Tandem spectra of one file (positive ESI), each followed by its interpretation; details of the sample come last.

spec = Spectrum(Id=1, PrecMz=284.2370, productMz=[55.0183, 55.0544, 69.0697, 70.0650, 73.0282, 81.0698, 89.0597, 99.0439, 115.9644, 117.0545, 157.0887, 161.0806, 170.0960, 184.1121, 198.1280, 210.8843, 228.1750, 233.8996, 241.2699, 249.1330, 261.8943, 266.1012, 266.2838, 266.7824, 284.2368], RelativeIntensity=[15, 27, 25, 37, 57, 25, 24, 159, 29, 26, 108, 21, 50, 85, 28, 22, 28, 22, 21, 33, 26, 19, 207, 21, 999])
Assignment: Neutral losses: C4H8 to 228.1750. Fragments with one fitting formula: 170.0960 C12H12N+, 73.0282 C3H5O2+, 70.0650 C4H8N+. No formula scored well. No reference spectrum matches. RT = 6.9 min

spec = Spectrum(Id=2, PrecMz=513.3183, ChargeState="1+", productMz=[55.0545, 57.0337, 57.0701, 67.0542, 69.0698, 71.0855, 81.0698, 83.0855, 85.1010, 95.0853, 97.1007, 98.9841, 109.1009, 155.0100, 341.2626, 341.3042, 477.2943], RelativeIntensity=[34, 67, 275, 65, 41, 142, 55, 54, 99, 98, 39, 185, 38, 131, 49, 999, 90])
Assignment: Probably LPG 18:0, C24H49O9P, as [M+H]+. RT = 6.9 min

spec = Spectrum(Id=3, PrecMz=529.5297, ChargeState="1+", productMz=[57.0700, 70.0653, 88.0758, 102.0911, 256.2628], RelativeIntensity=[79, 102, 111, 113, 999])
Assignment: Fragments with one fitting formula: 88.0758 C4H10NO+, 70.0653 C4H8N+, 57.0700 C4H9+. Ranked ion formulas (unconfirmed): C32H69N2O3+ 0.86. If right, neutral C32H68N2O3, [M+H]+. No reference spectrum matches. RT = 7.0 min

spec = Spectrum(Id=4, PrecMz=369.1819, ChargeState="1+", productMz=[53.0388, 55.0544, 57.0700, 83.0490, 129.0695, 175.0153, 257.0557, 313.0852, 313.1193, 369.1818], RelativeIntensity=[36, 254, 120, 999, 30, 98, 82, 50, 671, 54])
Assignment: Neutral losses: C4H8 to 313.1193. Fragments with one fitting formula: 57.0700 C4H9+, 55.0544 C4H7+. Ranked ion formulas (unconfirmed): C19H30O5P+ 0.68; C24H26NaO2+ 0.15. If right, neutral C19H29O5P, [M+H]+. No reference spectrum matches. RT = 7.1 min

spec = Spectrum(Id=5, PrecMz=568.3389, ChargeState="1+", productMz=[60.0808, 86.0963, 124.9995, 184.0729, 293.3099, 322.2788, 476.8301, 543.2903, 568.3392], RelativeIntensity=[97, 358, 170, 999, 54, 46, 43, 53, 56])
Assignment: Tentatively the lipid LPC 22:6 (C30H50NO7P, [M+H]+). RT = 7.2 min

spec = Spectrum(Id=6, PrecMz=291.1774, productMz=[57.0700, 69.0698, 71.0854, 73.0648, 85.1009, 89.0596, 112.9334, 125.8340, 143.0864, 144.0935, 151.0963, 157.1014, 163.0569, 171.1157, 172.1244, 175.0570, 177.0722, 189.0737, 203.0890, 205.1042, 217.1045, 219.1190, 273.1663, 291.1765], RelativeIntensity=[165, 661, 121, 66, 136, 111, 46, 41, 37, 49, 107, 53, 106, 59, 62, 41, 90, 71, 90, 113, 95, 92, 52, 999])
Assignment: Best ion formula, uncertain: C18H27OS+. The call may need more than this one scan. RT = 7.3 min

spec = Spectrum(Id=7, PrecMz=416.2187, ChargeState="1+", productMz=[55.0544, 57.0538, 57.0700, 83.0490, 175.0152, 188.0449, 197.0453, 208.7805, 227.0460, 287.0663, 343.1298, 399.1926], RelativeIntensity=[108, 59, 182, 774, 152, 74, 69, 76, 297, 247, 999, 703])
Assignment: Neutral losses: NH3 to 399.1926. Fragments with one fitting formula: 57.0700 C4H9+, 55.0544 C4H7+. Ranked ion formulas (unconfirmed): C20H35NO6P+ 0.54; C22H30N3O5+ 0.35. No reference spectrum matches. RT = 7.3 min

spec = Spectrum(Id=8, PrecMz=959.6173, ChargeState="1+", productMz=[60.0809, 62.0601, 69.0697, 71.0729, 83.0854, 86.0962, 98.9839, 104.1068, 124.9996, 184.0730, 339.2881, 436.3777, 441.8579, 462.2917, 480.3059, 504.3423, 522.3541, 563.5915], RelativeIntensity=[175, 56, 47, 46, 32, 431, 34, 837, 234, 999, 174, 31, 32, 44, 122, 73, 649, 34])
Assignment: Fragments with one fitting formula: 104.1068 C5H14NO+, 86.0962 C5H12N+, 60.0809 C3H10N+. No formula scored well. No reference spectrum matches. RT = 7.7 min

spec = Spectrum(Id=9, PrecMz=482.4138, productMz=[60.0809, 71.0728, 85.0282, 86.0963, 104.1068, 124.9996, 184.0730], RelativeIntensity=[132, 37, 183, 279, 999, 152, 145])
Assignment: Fragments with one fitting formula: 104.1068 C5H14NO+, 86.0963 C5H12N+, 85.0282 C4H5O2+. No formula scored well. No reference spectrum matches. RT = 7.8 min

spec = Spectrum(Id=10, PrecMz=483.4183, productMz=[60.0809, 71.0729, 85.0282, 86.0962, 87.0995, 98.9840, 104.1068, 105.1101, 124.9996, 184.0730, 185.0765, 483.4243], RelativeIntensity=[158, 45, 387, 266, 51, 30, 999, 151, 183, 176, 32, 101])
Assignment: Fragments with one fitting formula: 104.1068 C5H14NO+, 86.0962 C5H12N+, 85.0282 C4H5O2+. No formula scored well. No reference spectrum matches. RT = 7.8 min

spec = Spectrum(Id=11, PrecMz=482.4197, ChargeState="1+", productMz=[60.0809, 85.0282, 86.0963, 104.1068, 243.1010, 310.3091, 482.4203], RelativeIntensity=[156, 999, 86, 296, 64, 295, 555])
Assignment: Best ion formula, uncertain: C29H56NO4+. Class: Fatty Acyls. A better scan would help confirm this. RT = 7.9 min

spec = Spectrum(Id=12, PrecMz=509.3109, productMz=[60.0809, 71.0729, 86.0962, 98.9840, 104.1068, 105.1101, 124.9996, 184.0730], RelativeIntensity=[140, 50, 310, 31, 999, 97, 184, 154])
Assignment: Fragments with one fitting formula: 104.1068 C5H14NO+, 86.0962 C5H12N+, 60.0809 C3H10N+. No formula scored well. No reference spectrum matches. RT = 7.9 min

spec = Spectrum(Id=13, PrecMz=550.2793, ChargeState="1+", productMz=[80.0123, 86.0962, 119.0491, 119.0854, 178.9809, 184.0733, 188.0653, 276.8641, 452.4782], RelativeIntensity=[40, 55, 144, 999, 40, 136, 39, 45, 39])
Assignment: Fragments with one fitting formula: 119.0854 C9H11+, 86.0962 C5H12N+. No formula scored well. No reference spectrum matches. RT = 7.9 min

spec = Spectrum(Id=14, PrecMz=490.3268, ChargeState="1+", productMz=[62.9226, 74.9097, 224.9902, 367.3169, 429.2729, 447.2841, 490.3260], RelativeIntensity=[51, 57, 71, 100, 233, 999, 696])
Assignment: Probably LPE O-18:0, C23H50NO6P, as [M+Na]+. RT = 8.4 min

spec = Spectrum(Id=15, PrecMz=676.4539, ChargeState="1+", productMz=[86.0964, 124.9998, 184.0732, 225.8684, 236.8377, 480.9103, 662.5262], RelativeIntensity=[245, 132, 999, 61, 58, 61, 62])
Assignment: Best ion formula, uncertain: C35H67NO9P+. RT = 8.4 min

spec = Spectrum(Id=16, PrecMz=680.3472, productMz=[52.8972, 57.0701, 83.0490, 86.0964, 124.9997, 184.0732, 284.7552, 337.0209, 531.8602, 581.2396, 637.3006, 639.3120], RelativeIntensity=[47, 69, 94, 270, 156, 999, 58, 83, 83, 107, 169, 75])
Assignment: Fragments with one fitting formula: 86.0964 C5H12N+, 57.0701 C4H9+. No formula scored well. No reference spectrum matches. RT = 8.6 min

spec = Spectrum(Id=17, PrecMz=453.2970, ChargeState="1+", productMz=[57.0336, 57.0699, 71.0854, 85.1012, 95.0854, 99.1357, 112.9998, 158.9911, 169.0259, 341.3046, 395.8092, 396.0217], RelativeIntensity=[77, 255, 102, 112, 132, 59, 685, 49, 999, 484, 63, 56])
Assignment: Tentatively CCCCCCCCCCCCCCCCCC(=O)OCC(O)COP(=O)(O)OC or a related isomer (C22H45O7P, [M+H]+). Class: Glycerophospholipids. RT = 8.7 min.
Possible structures for C22H45O7P [M+H]+ (probability): CCCCCCCCCCCCCCCCCC(=O)OCC(O)COP(=O)(O)OC: 0.64; CCCCCCCCCCCCCCCCCC(=O)OC(CO)COP(=O)(O)OC (in silico): 0.03; none of these: 0.33

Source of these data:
Source: Homo sapiens
Instrument: Q Exactive
Sample: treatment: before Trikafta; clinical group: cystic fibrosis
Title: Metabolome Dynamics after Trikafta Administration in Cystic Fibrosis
